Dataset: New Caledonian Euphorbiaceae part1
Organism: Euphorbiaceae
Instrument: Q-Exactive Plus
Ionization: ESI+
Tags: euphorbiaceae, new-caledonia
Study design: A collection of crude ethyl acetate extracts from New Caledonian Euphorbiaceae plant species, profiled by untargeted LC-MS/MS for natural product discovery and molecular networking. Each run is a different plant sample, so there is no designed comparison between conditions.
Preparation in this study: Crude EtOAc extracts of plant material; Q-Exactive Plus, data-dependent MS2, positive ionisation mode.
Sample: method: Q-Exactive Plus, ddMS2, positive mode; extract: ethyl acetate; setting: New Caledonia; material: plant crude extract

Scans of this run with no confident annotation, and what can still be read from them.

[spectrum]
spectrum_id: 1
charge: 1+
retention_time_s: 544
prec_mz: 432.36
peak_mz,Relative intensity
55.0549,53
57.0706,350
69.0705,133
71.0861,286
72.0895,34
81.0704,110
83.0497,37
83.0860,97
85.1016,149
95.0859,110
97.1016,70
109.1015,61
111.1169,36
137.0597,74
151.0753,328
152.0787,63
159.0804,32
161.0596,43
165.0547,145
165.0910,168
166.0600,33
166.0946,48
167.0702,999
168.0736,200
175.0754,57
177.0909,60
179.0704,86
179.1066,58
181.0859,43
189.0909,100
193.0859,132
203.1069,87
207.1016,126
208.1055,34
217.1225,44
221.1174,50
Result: Small ions: 109.1015 C8H13+, 97.1016 C7H13+, 95.0859 C7H11+, 85.1016 C6H13+, 83.0860 C6H11+, 81.0704 C6H9+, 71.0861 C5H11+, 69.0705 C5H9+, 57.0706 C4H9+, 55.0549 C4H7+. No formula scored well. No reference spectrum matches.

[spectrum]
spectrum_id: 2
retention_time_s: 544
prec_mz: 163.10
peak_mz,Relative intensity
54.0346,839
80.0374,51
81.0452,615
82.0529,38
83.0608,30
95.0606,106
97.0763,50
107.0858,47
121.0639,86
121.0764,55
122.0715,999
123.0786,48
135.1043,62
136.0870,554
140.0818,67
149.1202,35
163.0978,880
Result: Small ions: 122.0715 C6H8N3+, 121.0764 C7H9N2+, 95.0606 C5H7N2+, 81.0452 C4H5N2+, 54.0346 C3H4N+. No formula scored well. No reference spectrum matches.

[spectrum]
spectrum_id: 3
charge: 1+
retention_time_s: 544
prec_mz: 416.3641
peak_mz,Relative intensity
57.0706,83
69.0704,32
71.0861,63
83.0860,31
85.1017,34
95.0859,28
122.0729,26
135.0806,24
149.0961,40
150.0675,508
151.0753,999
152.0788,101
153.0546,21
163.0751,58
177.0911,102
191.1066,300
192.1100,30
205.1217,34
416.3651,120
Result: Small ions: 71.0861 C5H11+, 57.0706 C4H9+. No formula scored well. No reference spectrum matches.

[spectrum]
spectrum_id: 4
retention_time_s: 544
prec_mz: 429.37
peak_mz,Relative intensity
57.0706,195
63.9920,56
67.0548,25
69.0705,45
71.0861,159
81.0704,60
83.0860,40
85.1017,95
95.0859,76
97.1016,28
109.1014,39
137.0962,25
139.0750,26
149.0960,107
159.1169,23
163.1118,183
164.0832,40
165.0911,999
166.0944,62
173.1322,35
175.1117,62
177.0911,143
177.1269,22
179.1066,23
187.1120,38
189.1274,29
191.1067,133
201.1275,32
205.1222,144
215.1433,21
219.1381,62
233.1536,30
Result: Small ions: 163.1118 C11H15O+, 95.0859 C7H11+, 85.1017 C6H13+, 81.0704 C6H9+, 71.0861 C5H11+, 57.0706 C4H9+. No formula scored well. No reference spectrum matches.

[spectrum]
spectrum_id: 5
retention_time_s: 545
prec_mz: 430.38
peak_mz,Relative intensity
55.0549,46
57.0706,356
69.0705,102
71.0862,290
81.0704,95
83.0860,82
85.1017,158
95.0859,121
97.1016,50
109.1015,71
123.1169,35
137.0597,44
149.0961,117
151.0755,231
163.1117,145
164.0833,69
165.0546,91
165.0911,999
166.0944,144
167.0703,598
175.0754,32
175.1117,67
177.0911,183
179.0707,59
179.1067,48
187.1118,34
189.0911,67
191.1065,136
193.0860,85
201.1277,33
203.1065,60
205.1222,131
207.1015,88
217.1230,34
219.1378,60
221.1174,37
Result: Small ions: 149.0961 C10H13O+, 109.1015 C8H13+, 97.1016 C7H13+, 95.0859 C7H11+, 85.1017 C6H13+, 83.0860 C6H11+, 81.0704 C6H9+, 71.0862 C5H11+, 69.0705 C5H9+, 57.0706 C4H9+. No formula scored well. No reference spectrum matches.

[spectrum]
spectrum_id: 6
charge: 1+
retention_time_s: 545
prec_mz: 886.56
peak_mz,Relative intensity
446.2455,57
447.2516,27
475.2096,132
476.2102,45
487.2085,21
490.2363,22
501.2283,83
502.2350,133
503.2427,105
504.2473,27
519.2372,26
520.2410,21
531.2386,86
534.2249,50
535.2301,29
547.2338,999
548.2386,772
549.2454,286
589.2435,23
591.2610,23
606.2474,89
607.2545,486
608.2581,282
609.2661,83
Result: Best ion formula, uncertain: C55H73N4O6+. The selected precursor is its M+1 isotope peak. Confidence 0.70.

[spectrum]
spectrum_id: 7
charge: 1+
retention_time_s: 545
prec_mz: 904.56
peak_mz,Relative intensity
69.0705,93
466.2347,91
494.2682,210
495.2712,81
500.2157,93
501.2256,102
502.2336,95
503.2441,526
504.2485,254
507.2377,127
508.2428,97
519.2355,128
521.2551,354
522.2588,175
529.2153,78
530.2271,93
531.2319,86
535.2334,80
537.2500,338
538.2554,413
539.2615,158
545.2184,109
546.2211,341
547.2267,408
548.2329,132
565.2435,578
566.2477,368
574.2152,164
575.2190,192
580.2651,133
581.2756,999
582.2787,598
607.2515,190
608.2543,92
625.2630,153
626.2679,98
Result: Small ions: 69.0705 C5H9+. No formula scored well. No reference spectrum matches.

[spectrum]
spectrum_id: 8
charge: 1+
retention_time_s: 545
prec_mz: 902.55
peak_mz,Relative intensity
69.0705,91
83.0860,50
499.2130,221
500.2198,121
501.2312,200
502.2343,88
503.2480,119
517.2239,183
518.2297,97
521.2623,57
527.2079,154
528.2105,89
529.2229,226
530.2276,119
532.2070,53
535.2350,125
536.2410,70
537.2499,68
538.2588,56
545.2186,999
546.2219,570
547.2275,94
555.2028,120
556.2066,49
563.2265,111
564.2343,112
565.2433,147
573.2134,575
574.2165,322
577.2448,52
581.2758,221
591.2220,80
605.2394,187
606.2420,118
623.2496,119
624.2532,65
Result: Ion C55H73N4O7+, likely [M+H]+ of C55H72N4O7; structure open. The selected precursor is its M+1 isotope peak. Confidence 0.82.

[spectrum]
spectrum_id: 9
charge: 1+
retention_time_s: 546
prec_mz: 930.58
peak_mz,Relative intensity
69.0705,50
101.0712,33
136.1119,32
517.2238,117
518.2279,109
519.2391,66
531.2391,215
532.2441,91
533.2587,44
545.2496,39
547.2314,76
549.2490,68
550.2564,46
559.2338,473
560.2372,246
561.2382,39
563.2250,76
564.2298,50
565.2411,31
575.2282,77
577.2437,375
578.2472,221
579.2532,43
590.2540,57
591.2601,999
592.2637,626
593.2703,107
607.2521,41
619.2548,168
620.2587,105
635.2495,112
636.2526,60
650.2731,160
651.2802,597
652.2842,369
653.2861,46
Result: Ion C57H77N4O7+, likely [M+H]+ of C57H76N4O7; structure open. The selected precursor is its M+1 isotope peak. Confidence 0.71.

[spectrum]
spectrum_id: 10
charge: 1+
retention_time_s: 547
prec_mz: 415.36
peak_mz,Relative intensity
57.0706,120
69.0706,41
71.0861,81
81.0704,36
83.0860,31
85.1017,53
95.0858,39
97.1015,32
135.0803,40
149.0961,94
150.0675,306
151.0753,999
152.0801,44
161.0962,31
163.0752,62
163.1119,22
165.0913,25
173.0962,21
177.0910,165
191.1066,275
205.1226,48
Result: Small ions: 149.0961 C10H13O+, 85.1017 C6H13+, 71.0861 C5H11+, 57.0706 C4H9+. No formula scored well. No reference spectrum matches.

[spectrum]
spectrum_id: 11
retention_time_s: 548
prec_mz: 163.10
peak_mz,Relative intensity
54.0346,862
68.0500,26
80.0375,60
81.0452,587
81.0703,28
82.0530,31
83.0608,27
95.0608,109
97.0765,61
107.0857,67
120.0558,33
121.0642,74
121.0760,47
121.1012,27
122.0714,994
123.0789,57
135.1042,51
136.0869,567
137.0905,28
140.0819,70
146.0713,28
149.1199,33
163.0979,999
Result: Small ions: 107.0857 C8H11+, 95.0608 C5H7N2+, 81.0452 C4H5N2+, 54.0346 C3H4N+. No formula scored well. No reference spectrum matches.

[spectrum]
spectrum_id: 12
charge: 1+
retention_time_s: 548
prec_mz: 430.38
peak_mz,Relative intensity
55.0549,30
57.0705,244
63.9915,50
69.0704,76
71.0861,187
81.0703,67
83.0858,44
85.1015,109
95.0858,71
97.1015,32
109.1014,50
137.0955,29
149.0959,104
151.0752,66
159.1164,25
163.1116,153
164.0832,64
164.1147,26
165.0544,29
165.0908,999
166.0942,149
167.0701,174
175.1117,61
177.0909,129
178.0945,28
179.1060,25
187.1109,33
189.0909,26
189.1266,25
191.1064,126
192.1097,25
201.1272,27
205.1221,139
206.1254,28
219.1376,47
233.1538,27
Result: Small ions: 95.0858 C7H11+, 85.1015 C6H13+, 81.0703 C6H9+, 71.0861 C5H11+, 69.0704 C5H9+, 57.0705 C4H9+. No formula scored well. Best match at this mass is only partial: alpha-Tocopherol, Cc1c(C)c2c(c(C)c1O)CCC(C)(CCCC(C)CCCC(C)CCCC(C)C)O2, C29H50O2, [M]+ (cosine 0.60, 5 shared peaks).

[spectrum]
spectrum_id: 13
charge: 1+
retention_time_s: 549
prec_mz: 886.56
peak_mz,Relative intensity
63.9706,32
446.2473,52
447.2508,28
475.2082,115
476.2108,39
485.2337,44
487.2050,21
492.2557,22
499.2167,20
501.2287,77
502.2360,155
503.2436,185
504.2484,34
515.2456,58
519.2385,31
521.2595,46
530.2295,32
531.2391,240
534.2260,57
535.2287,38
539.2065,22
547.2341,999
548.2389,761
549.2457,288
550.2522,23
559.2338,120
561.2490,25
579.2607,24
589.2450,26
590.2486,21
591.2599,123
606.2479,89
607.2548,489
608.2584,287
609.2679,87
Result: Best ion formula, uncertain: C55H73N4O6+. The selected precursor is its M+1 isotope peak. Confidence 0.62.

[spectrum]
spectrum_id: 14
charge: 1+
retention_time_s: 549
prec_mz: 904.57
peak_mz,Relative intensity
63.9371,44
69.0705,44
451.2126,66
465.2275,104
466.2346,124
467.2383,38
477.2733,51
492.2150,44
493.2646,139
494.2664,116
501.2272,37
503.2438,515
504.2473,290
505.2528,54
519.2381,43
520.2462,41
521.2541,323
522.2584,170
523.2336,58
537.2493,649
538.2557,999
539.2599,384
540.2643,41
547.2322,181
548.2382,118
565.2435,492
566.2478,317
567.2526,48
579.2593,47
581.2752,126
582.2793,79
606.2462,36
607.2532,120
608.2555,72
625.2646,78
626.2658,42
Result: Ion C55H75N4O7+, likely [M+H]+ of C55H74N4O7; structure open. Class: Tetrapyrroles and derivatives. The selected precursor is its M+1 isotope peak. Confidence 0.79.

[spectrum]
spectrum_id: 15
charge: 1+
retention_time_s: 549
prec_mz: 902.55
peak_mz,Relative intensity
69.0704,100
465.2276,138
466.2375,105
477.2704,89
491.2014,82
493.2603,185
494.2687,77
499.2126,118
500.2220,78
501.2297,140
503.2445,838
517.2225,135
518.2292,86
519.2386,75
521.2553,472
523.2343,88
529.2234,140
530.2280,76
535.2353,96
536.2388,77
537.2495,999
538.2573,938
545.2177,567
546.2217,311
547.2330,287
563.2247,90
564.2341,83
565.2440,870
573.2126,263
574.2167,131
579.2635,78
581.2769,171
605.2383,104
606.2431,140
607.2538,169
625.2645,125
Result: Best ion formula, uncertain: C55H73N4O7+. The selected precursor is its M+1 isotope peak. Confidence 0.62.

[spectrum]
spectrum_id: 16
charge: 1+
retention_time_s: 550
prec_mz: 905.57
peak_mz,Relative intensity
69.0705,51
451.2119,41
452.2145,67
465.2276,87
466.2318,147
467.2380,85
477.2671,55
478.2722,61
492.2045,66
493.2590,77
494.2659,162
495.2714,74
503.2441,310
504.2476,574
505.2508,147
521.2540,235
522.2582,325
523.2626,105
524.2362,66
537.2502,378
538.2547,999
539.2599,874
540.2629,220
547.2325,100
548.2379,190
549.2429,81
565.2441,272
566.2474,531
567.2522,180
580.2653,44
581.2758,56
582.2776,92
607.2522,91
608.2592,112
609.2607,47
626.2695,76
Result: Ion C55H75N4O7+, likely [M+H]+ of C55H74N4O7; structure open. Class: Tetrapyrroles and derivatives. The selected precursor is its M+2 isotope peak. Confidence 0.78.
